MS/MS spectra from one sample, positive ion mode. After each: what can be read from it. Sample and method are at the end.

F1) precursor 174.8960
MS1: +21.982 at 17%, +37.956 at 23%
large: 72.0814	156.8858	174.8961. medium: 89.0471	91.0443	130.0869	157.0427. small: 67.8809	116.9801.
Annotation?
Neutral losses: H2O to 156.8858. No formula scored well. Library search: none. Elutes at 714 s. Collision energy 30.

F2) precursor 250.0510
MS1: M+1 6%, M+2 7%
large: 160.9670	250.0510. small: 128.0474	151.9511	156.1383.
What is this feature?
Reads as inorganic or metal-containing ion. Estimated probability 0.65. Elutes at 721 s. Collision energy 30.

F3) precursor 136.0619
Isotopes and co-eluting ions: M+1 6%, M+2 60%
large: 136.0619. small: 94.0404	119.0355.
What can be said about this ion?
The ion is C5H6N5+. May be an in-source fragment. Estimated probability 1.00. Elutes at 709 s. Collision energy 30.
Annotated peaks: 94.0404 C4H4N3+ loss of CH2N2; 119.0355 C5H3N4+ loss of NH3; 136.0619 C5H6N5+ precursor

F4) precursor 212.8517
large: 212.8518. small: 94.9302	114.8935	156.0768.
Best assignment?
Reads as inorganic or metal-containing ion. This scan alone may not settle the call. Estimated probability 0.78. Elutes at 720 s. Collision energy 30.

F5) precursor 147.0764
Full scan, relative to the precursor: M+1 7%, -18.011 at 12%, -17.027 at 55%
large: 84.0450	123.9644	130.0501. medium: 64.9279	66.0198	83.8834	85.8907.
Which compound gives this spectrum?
[M+H]+ of C5H10N2O3, probably Glutamine, NC(=O)CCC(N)C(=O)O. Likely class: Carboxylic acids and derivatives. Estimated probability 0.90. Elutes at 707 s. Collision energy 30.
Chance of each structure for C5H10N2O3 [M+H]+: Glutamine, NC(=O)CCC(N)C(=O)O, p=0.90; something else, p=0.10
Annotated peaks: 84.0450 C4H6NO+ loss of CH5NO2; 130.0501 C5H8NO3+ loss of NH3

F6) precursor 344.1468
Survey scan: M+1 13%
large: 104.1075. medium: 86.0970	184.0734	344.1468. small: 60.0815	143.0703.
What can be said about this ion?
Tentatively the lipid LPC 4:0;O (C12H26NO8P, [M+H]+). Estimated probability 0.69. Elutes at 703 s. Collision energy 30.
Annotated peaks: 86.0970 C5H12N+; 104.1075 C5H14NO+; 143.0703 C7H11O3+; 184.0734 C5H15NO4P+ loss of C7H12O4; 344.1468 C12H27NO8P+ precursor

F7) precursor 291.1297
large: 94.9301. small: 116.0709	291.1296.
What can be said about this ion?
The ion is C10H19N4O6+. Much of the strong signal is not assigned to this ion. The spectrum may be mixed. Elutes at 718 s. Collision energy 30.

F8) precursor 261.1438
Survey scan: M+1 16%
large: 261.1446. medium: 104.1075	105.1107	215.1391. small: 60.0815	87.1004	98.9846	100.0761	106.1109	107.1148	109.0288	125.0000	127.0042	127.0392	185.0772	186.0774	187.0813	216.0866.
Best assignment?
The ion is C11H21N2O5+. Likely class: Carboxylic acids and derivatives. This scan alone may not settle the call. Estimated probability 0.97. Elutes at 702 s. Collision energy 30.
Annotated peaks: 60.0815 C3H10N+; 104.1075 C5H14NO+ loss of C6H7NO4; 109.0288 C6H5O2+ loss of C5H16N2O3; 127.0392 C6H7O3+ loss of C5H14N2O2; 186.0774 C8H12NO4+ loss of C3H9NO; 215.1391 C10H19N2O3+ loss of CH2O2; 216.0866 C9H14NO5+ loss of C2H7N; 261.1446 C11H21N2O5+ precursor

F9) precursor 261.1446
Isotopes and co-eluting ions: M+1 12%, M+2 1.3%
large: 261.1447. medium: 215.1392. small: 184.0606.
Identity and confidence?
Ion C11H21N2O5+, likely [M+H]+ of C11H20N2O5; structure open. Likely class: Carboxylic acids and derivatives. Estimated probability 0.95. Elutes at 709 s. Collision energy 30.
Chance of each structure for C11H20N2O5 [M+H]+: CC(=O)NCCCCNC(CCC(=O)O)C(=O)O, p=0.14; something else, p=0.86
Annotated peaks: 215.1392 C10H19N2O3+ loss of CH2O2; 261.1447 C11H21N2O5+ precursor

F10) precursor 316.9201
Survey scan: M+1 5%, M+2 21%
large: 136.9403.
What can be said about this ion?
Likely salt cluster ion: C4H9O8PNaK2+. This scan alone may not settle the call. Estimated probability 0.93. Elutes at 721 s. Collision energy 30.

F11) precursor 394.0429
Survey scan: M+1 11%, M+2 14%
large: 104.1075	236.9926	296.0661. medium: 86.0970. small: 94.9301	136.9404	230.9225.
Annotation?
Neutral losses: H3PO4 to 296.0661. By mass alone: 104.1075 C5H14NO+, 86.0970 C5H12N+. No formula scored well. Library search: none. Elutes at 720 s. Collision energy 30.

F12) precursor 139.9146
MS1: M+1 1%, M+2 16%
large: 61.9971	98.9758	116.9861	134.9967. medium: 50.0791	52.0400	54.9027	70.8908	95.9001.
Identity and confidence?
Reads as inorganic or metal-containing ion. Estimated probability 0.65. Elutes at 715 s. Collision energy 30.

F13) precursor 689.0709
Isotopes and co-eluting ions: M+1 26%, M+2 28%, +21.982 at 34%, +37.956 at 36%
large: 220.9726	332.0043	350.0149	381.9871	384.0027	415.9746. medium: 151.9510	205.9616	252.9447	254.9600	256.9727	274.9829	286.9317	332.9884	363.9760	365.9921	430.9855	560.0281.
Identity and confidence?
Reads as inorganic or metal-containing ion. Estimated probability 0.80. Elutes at 713 s. Collision energy 30.

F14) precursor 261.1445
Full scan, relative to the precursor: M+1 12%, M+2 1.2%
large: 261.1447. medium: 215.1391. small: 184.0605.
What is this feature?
Ion C11H21N2O5+, likely [M+H]+ of C11H20N2O5; structure open. Likely class: Carboxylic acids and derivatives. Estimated probability 0.95. Elutes at 705 s. Collision energy 30.
Chance of each structure for C11H20N2O5 [M+H]+: CC(=O)NCCCCNC(CCC(=O)O)C(=O)O, p=0.14; something else, p=0.86
Annotated peaks: 215.1391 C10H19N2O3+ loss of CH2O2; 261.1447 C11H21N2O5+ precursor

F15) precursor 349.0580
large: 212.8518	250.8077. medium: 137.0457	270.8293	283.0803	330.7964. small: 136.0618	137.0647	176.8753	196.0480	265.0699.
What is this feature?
Reads as inorganic or metal-containing ion. Estimated probability 0.80. The spectrum may be mixed. Elutes at 716 s. Collision energy 30.

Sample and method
Species: Mus musculus
Acquired on: Thermo Q Exactive HF-X Orbitrap
Genotype: wild type
Extract: acetonitrile/methanol/water 4/4/2
Material: Liver
Treatment: fed (control)
Method: HILIC positive mode
Sample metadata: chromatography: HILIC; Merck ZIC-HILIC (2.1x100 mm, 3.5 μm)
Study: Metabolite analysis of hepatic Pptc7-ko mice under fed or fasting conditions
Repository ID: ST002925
